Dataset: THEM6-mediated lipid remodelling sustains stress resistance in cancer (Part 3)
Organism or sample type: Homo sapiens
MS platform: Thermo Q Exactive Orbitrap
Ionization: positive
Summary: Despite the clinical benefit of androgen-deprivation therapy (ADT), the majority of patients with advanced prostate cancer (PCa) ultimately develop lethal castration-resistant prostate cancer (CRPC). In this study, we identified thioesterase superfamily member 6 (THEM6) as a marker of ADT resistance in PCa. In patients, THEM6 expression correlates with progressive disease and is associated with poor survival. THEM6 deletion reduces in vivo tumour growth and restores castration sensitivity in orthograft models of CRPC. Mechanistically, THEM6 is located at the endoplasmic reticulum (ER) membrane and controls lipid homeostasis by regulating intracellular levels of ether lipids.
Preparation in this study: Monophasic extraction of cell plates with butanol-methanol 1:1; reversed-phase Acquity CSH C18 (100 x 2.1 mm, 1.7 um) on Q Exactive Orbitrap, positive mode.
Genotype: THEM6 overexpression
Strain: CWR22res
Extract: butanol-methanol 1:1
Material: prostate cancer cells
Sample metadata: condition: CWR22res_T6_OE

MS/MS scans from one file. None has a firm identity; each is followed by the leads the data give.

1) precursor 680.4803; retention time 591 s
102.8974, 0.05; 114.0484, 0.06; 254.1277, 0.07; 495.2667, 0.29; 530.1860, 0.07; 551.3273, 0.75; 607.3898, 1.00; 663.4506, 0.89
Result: Likely Tris(2,4-di-tert-butylphenyl)phosphate, CC(C)(C)c1ccc(OP(=O)(Oc2ccc(C(C)(C)C)cc2C(C)(C)C)Oc2ccc(C(C)(C)C)cc2C(C)(C)C)c(C(C)(C)C)c1 (C42H63O4P, [M+NH4]+). Class: Organic phosphoric acids and derivatives.
Peak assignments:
  m/z 551.3273 C34H48O4P+
  m/z 607.3898 C38H56O4P+ loss of C4H11N
  m/z 663.4506 C42H64O4P+ loss of NH3
Possible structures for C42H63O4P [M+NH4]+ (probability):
  Tris(2,4-di-tert-butylphenyl)phosphate, CC(C)(C)c1ccc(OP(=O)(Oc2ccc(C(C)(C)C)cc2C(C)(C)C)Oc2ccc(C(C)(C)C)cc2C(C)(C)C)c(C(C)(C)C)c1 0.72
  tris(3,5-ditert-butylphenyl) phosphate, CC(C)(C)c1cc(OP(=O)(Oc2cc(C(C)(C)C)cc(C(C)(C)C)c2)Oc2cc(C(C)(C)C)cc(C(C)(C)C)c2)cc(C(C)(C)C)c1 0.04
  something else 0.24

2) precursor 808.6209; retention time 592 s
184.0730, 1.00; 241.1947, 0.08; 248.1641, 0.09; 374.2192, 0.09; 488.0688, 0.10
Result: Tentative composition C47H87NO7P+. Class: Glycerophospholipids.
Peak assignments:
  m/z 184.0730 C5H15NO4P+
  m/z 241.1947 C18H25+
  m/z 248.1641 C15H22NO2+

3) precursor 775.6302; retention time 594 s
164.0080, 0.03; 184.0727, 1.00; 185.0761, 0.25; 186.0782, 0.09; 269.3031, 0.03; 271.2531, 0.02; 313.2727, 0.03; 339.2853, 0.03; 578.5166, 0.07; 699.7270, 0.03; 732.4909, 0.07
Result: Probably SM 38:1;O3, C43H88N2O7P, as [M]+.
Peak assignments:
  m/z 184.0727 C5H15NO4P+

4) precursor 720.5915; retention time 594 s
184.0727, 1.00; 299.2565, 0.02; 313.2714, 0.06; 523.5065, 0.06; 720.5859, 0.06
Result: Tentative composition C40H83NO7P+.
Peak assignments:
  m/z 184.0727 C5H15NO4P+
  m/z 313.2714 C19H37O3+
  m/z 523.5065 C34H67O3+
  m/z 720.5859 precursor

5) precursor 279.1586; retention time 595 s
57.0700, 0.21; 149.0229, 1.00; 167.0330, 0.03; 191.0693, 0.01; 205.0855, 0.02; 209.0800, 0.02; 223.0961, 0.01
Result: Tentatively Dibutyl phthalate, CCCCOC(=O)c1ccccc1C(=O)OCCCC or a related isomer (C16H22O4, [M+H]+). Class: Benzene and substituted derivatives.
Peak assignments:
  m/z 57.0700 C4H9+
  m/z 149.0229 C8H5O3+
Possible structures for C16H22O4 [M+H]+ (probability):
  Dibutyl phthalate, CCCCOC(=O)c1ccccc1C(=O)OCCCC 0.55
  Diisobutyl phthalate, CC(C)COC(=O)c1ccccc1C(=O)OCC(C)C 0.11
  something else 0.34

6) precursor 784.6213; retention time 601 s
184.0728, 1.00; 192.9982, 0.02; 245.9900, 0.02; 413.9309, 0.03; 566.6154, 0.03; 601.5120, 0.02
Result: Tentative composition C45H87NO7P+. Class: Glycerophospholipids.
Peak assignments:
  m/z 184.0728 C5H15NO4P+

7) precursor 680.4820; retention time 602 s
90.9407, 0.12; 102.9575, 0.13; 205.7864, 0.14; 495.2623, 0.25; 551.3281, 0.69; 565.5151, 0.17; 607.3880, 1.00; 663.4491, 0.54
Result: Likely Tris(2,4-di-tert-butylphenyl)phosphate, CC(C)(C)c1ccc(OP(=O)(Oc2ccc(C(C)(C)C)cc2C(C)(C)C)Oc2ccc(C(C)(C)C)cc2C(C)(C)C)c(C(C)(C)C)c1 (C42H63O4P, [M+NH4]+). Class: Organic phosphoric acids and derivatives.
Peak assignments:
  m/z 102.9575 C2O3P+
  m/z 495.2623 C30H40O4P+
  m/z 551.3281 C34H48O4P+
  m/z 607.3880 C38H56O4P+ loss of C4H11N
  m/z 663.4491 C42H64O4P+ loss of NH3
Possible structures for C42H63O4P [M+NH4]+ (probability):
  Tris(2,4-di-tert-butylphenyl)phosphate, CC(C)(C)c1ccc(OP(=O)(Oc2ccc(C(C)(C)C)cc2C(C)(C)C)Oc2ccc(C(C)(C)C)cc2C(C)(C)C)c(C(C)(C)C)c1 0.70
  tris(3,5-ditert-butylphenyl) phosphate, CC(C)(C)c1cc(OP(=O)(Oc2cc(C(C)(C)C)cc(C(C)(C)C)c2)Oc2cc(C(C)(C)C)cc(C(C)(C)C)c2)cc(C(C)(C)C)c1 0.04
  something else 0.26

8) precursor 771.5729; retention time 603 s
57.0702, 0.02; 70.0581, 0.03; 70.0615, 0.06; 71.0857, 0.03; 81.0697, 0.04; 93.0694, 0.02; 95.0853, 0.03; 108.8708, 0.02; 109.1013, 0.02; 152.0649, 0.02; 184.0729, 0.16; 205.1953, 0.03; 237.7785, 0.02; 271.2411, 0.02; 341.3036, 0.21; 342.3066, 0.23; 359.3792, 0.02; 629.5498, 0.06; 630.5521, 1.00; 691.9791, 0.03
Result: The ion is C43H81NO8P+. What was isolated is the M+1 isotope of that ion.

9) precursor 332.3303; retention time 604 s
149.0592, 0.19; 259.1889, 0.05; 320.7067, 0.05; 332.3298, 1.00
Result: Tentative composition C23H42N+.

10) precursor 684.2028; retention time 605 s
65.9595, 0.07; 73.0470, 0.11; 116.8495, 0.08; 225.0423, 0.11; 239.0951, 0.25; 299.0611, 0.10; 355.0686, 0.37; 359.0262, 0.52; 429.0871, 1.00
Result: Likely siloxane background ion.

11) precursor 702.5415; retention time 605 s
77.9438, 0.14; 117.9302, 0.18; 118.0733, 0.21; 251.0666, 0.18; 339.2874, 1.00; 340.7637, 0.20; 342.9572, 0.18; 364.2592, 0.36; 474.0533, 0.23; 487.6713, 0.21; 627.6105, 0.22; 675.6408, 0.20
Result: The ion is C39H77NO7P+. Much of the strong signal is not assigned to this ion.

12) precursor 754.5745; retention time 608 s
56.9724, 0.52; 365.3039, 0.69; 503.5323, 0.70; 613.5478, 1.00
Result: Tentative composition C43H81NO7P+.

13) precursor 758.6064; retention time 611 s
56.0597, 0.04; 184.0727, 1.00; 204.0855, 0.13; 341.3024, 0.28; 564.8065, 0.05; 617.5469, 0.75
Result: The ion is C43H85NO7P+. Class: Glycerophospholipids. This scan alone may not settle the call.
Peak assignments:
  m/z 184.0727 C5H15NO4P+
  m/z 617.5469 C40H73O4+

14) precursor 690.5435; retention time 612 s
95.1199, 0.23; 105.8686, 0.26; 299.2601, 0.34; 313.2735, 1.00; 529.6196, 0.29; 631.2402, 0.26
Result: Tentative composition C38H77NO7P+. Class: Glycerophospholipids.
Peak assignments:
  m/z 299.2601 C21H33N+•
  m/z 313.2735 C19H37O3+

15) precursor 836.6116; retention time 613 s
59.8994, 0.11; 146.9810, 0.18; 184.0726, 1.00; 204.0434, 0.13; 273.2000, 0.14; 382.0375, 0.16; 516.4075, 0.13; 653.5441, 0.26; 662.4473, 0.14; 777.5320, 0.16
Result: Tentative composition C46H88NNaO8P+. This ion alone may not settle the call.
Peak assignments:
  m/z 146.9810 C2H5NaO4P+
  m/z 662.4473 C36H66NNaO6P+

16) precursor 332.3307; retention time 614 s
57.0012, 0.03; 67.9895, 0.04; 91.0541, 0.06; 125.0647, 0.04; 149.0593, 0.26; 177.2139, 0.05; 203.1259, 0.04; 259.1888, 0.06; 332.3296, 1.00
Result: Tentative composition C23H42N+.

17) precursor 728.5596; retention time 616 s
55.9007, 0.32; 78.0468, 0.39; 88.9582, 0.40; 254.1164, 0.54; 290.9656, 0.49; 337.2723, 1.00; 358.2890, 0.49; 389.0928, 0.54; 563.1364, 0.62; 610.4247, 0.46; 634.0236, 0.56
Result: Tentative composition C41H79NO7P+.

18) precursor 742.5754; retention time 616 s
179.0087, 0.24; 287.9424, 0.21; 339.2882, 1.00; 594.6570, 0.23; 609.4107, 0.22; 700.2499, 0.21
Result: Tentative composition C42H81NO7P+.

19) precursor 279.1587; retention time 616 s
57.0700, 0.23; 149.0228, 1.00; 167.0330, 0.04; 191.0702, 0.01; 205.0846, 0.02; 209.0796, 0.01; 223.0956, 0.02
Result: [M+H]+ of C16H22O4; best candidate, uncertain: MEHP, CCCCC(CC)COC(=O)c1ccccc1C(=O)O. Class: Benzene and substituted derivatives.
Peak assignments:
  m/z 57.0700 C4H9+
  m/z 149.0228 C8H5O3+
Possible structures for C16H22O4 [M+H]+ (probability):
  MEHP, CCCCC(CC)COC(=O)c1ccccc1C(=O)O 0.65
  Octyl hydrogen phthalate, CCCCCCCCOC(=O)c1ccccc1C(=O)O 0.04
  something else 0.31
